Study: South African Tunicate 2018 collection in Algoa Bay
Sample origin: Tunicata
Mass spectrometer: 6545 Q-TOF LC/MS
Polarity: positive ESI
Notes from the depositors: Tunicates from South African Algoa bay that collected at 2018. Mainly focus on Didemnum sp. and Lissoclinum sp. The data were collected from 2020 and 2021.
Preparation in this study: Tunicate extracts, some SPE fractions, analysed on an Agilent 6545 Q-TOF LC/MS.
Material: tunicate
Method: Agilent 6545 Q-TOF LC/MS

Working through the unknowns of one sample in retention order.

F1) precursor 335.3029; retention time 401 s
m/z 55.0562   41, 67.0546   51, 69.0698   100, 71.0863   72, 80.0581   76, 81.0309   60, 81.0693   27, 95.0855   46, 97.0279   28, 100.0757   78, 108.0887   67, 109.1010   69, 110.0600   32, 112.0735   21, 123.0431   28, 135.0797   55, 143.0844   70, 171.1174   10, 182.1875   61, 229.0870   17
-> Tentative composition C19H40N2NaO+. Another ion of the same compound would help confirm this.
Peaks: 67.0546 C5H7+; 69.0698 C5H9+; 71.0863 C5H11+; 81.0309 C3H6NaO+; 81.0693 C6H9+; 95.0855 C7H11+; 100.0757 C5H10NO+; 109.1010 C8H13+; 112.0735 C4H11NNaO+

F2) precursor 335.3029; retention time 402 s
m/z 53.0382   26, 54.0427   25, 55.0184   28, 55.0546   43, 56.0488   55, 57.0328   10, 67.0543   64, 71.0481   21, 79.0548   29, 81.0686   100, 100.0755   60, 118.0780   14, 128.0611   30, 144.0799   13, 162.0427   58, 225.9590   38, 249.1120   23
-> Tentative composition C19H40N2NaO+. Another ion of the same compound would help confirm this.
Peaks: 53.0382 C4H5+; 55.0184 C3H3O+; 55.0546 C4H7+; 56.0488 C3H6N+; 57.0328 C3H5O+; 67.0543 C5H7+; 71.0481 C4H7O+; 79.0548 C6H7+; 81.0686 C6H9+; 100.0755 C5H10NO+

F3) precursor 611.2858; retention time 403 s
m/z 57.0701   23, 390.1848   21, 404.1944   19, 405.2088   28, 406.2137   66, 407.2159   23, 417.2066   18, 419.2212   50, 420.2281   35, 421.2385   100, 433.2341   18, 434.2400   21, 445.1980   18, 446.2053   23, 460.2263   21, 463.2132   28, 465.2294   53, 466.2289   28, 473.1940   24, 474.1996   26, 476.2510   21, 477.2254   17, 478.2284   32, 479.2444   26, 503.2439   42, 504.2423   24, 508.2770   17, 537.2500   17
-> Tentative composition C35H39N4O6+.
Peaks: 57.0701 C4H9+; 390.1848 C28H24NO+; 404.1944 C24H26N3O3+; 405.2088 C29H27NO+•; 445.1980 C28H29O5+; 446.2053 C26H28N3O4+; 460.2263 C32H30NO2+; 473.1940 C29H29O6+; 474.1996 C27H28N3O5+; 476.2510 C28H34N3O4+; 478.2284 C34H28N3+; 479.2444 C30H31N4O2+; 503.2439 C32H31N4O2+; 537.2500 C32H33N4O4+ (loss of C3H6O2)

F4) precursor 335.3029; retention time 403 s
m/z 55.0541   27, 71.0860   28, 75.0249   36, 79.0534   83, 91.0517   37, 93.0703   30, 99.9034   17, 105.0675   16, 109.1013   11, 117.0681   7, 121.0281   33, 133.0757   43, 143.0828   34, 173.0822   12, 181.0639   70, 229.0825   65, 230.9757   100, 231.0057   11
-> Tentative composition C19H40N2NaO+. Another ion of the same compound would help confirm this.

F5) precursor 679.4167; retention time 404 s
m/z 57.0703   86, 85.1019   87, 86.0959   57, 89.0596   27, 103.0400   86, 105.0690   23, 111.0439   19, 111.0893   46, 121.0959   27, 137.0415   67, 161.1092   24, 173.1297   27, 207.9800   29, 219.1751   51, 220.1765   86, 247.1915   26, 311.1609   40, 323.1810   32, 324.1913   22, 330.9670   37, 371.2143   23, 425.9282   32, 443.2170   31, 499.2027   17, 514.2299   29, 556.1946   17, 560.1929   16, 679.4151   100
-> By mass alone: 121.0959 C4H13N2O2+, 111.0439 C6H7O2+, 105.0690 C8H9+, 89.0596 C4H9O2+, 86.0959 C5H12N+, 57.0703 C4H9+.

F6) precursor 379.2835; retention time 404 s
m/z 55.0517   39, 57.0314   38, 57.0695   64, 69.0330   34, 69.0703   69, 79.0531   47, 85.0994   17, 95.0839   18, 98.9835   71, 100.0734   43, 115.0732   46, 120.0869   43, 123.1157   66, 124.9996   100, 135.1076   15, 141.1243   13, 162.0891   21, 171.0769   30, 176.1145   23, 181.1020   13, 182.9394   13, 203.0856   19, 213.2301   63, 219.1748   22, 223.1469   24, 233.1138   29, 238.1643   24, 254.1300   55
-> Tentative composition C23H39O4+. Some main peaks are unassigned, so the spectrum may be mixed.

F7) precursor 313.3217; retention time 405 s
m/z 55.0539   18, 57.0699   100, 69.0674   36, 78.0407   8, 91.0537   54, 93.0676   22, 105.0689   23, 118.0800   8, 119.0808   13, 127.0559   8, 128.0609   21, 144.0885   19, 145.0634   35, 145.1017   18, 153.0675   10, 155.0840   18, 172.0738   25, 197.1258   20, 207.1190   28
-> Ion formula C19H41N2O+; adduct and structure open. A better scan would help confirm this.

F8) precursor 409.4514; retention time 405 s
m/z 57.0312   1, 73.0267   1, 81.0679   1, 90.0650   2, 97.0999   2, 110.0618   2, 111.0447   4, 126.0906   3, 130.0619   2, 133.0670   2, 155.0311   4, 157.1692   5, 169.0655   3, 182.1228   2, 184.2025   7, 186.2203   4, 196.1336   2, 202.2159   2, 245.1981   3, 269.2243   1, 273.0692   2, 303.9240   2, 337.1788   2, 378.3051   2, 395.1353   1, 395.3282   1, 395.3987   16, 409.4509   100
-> Ion formula C27H57N2+; adduct and structure open. A better scan would help confirm this.

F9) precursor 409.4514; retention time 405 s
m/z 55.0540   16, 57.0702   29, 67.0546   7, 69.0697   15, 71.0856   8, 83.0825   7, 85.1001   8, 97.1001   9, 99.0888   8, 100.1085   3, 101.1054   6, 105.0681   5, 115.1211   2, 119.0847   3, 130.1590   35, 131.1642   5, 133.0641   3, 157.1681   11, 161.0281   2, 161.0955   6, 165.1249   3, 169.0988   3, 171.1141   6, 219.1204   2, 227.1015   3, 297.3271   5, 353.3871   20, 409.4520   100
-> Tentative composition C27H57N2+. Another ion of the same compound would help confirm this.
Peaks: 55.0540 C4H7+; 57.0702 C4H9+; 67.0546 C5H7+; 69.0697 C5H9+; 71.0856 C5H11+; 85.1001 C6H13+; 97.1001 C7H13+; 130.1590 C8H20N+; 353.3871 C23H49N2+ (loss of C4H8); 409.4520 C27H57N2+ (precursor)

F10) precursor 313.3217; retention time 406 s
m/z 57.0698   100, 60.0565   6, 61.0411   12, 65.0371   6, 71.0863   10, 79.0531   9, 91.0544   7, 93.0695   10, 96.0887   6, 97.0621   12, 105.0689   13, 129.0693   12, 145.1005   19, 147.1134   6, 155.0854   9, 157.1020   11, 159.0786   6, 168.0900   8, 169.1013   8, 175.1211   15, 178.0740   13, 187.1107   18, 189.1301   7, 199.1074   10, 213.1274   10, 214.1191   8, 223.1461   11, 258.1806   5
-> Tentative composition C19H41N2O+. A better scan would help confirm this.

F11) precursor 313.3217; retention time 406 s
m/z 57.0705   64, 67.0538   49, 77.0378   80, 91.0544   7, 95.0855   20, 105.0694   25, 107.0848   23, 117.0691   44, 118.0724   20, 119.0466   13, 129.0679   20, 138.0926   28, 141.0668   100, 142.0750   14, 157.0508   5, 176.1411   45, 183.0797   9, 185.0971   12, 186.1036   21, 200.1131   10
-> Ion formula C19H41N2O+; adduct and structure open. A better scan would help confirm this.

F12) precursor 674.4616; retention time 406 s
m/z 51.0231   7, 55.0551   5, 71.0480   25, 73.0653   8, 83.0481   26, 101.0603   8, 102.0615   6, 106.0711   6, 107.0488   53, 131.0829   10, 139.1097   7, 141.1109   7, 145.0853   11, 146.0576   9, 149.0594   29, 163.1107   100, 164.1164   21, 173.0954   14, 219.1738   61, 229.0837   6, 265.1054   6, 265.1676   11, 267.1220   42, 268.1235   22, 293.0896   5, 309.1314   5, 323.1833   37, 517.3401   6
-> Tentatively CC(C)(C)c1cc(CCC(=O)OCC(CO)(CO)COC(=O)CCc2cc(C(C)(C)C)c(O)c(C(C)(C)C)c2)cc(C(C)(C)C)c1O (C39H60O8, [M+NH4]+).
Peaks: 51.0231 C4H3+; 71.0480 C4H7O+; 73.0653 C4H9O+; 83.0481 C5H7O+; 101.0603 C5H9O2+; 107.0488 C7H7O+; 145.0853 C7H13O3+; 149.0594 C9H9O2+; 163.1107 C11H15O+; 173.0954 C12H13O+; 219.1738 C15H23O+; 265.1054 C14H17O5+; 265.1676 C15H23NO3+•; 267.1220 C14H19O5+; 268.1235 C21H16+•; 309.1314 C16H21O6+; 323.1833 C18H27O5+
Ranked candidates for C39H60O8 [M+NH4]+: CC(C)(C)c1cc(CCC(=O)OCC(CO)(CO)COC(=O)CCc2cc(C(C)(C)C)c(O)c(C(C)(C)C)c2)cc(C(C)(C)C)c1O (0.59); CC(C)(C)c1cc(CCC(=O)OCC(C)(COC(=O)CCc2cc(C(C)(C)C)c(O)c(C(C)(C)C)c2)C(O)O)cc(C(C)(C)C)c1O (0.03); not listed (0.38)

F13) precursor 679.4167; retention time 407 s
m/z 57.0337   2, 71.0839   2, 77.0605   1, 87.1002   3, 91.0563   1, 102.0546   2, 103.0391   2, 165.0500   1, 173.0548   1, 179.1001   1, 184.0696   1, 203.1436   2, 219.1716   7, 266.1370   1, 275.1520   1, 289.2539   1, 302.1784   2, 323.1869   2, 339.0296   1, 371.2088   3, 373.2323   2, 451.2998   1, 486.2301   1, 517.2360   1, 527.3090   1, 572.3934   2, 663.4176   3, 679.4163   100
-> Ion formula C39H60NaO8+; adduct and structure open. Another ion of the same compound would help confirm this.

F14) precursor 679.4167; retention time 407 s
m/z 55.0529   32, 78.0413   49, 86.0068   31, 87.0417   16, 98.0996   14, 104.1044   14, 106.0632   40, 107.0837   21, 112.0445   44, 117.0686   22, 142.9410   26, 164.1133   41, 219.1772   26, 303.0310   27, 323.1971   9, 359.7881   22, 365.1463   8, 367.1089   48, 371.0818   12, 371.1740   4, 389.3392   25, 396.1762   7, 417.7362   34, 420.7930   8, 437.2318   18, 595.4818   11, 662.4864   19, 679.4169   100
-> Tentative composition C39H60NaO8+. Another ion of the same compound would help confirm this.

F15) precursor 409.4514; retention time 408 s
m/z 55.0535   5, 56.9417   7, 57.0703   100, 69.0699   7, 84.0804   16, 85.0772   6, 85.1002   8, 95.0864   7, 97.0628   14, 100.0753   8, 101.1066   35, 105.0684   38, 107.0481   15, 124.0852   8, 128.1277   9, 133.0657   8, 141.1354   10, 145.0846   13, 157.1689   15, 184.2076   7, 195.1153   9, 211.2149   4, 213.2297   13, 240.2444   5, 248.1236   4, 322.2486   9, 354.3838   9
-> Tentative composition C27H57N2+. A better scan would help confirm this.
Peaks: 55.0535 C4H7+; 57.0703 C4H9+; 69.0699 C5H9+; 84.0804 C5H10N+; 85.1002 C6H13+; 101.1066 C5H13N2+; 157.1689 C9H21N2+; 211.2149 C13H27N2+

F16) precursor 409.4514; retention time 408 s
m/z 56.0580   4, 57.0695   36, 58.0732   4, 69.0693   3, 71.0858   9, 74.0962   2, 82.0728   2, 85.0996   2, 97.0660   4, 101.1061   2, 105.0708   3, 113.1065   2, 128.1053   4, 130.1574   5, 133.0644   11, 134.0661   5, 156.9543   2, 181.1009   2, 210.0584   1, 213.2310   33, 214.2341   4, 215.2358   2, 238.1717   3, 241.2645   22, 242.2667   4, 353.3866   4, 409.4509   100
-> Tentative composition C27H57N2+. A better scan would help confirm this.
Peaks: 57.0695 C4H9+; 69.0693 C5H9+; 71.0858 C5H11+; 74.0962 C4H12N+; 101.1061 C5H13N2+; 113.1065 C6H13N2+; 213.2310 C13H29N2+; 353.3866 C23H49N2+ (loss of C4H8); 409.4509 C27H57N2+ (precursor)

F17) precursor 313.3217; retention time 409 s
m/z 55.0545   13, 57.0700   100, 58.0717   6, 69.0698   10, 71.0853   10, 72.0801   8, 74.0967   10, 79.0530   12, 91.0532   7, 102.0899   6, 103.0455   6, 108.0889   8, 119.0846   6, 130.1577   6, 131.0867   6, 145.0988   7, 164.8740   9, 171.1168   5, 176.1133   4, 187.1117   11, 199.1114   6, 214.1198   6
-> C19H41N2O+; most likely C19H40N2O as [M+H]+. No structure assigned.
Peaks: 55.0545 C4H7+; 57.0700 C4H9+; 69.0698 C5H9+; 71.0853 C5H11+; 72.0801 C4H10N+; 74.0967 C4H12N+; 79.0530 C6H7+; 91.0532 C7H7+; 119.0846 C9H11+; 130.1577 C8H20N+
Ranked candidates for C19H40N2O [M+H]+: octadecylurea, CCCCCCCCCCCCCCCCCCNC(N)=O (0.18); not listed (0.82)

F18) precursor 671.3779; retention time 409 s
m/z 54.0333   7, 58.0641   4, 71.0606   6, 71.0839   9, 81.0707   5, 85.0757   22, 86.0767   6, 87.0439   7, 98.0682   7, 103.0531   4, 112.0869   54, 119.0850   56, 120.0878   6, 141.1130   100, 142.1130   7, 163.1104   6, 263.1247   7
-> By mass alone: 119.0850 C9H11+, 87.0439 C4H7O2+, 85.0757 C4H9N2+, 71.0606 C3H7N2+, 54.0333 C3H4N+.

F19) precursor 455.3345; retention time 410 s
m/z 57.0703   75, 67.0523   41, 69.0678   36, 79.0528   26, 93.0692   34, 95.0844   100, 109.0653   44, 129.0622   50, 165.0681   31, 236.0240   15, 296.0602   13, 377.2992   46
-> Tentative composition C24H48NaO6+. A better scan would help confirm this.
Peaks: 57.0703 C4H9+; 93.0692 C7H9+; 95.0844 C7H11+; 109.0653 C7H9O+; 377.2992 C22H42NaO3+ (loss of C2H6O3)
Ranked candidates for C24H48O6 [M+Na]+: 3-(2,3-Dihydroxypropoxy)-2-hydroxypropyl stearate, CCCCCCCCCCCCCCCCCC(=O)OCC(O)COCC(O)CO (0.13); 2-(hydroxymethyl)-6-(16-methylheptadecoxy)oxane-3,4,5-triol, CC(C)CCCCCCCCCCCCCCCOC1OC(CO)C(O)C(O)C1O (0.05); not listed (0.82)
